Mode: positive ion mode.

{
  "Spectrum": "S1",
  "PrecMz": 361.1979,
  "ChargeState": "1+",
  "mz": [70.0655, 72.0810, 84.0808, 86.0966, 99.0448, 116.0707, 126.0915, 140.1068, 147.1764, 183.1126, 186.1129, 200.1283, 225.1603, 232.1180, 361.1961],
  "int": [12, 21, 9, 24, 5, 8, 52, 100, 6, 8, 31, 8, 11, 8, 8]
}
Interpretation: Ion formula probably C16H29N2O7+. Estimated probability 0.76. Retention time: 140 s.
Fragment ions: 70.0655 C4H8N+; 72.0810 C4H10N+; 84.0808 C5H10N+; 86.0966 C5H12N+; 99.0448 C5H7O2+; 116.0707 C5H10NO2+; 126.0915 C7H12NO+; 140.1068 C8H14NO+; 183.1126 C9H15N2O2+; 186.1129 C9H16NO3+; 200.1283 C10H18NO3+; 225.1603 C12H21N2O2+; 232.1180 C10H18NO5+; 361.1961 precursor

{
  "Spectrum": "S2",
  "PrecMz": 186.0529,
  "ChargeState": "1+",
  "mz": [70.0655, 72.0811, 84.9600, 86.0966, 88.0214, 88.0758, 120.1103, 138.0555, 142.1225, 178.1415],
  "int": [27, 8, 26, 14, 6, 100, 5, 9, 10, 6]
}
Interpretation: Ion formula probably C9H9NNaO2+. This ion alone may not settle the call. Some main peaks are unassigned, so the spectrum may be mixed. Retention time: 154 s.

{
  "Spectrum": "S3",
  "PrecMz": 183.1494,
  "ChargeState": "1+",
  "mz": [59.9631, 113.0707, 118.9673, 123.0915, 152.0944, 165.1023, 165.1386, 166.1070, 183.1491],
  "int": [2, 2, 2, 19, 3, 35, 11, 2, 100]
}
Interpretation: Ion formula probably C10H19N2O+. Retention time: 42 s.

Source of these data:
Species: Rattus
MS platform: Q Exactive
Preparation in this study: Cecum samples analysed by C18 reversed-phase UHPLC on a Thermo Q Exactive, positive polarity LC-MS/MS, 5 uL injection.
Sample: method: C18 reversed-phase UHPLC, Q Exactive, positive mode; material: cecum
Project: SEED - Rat Cecum
Accession: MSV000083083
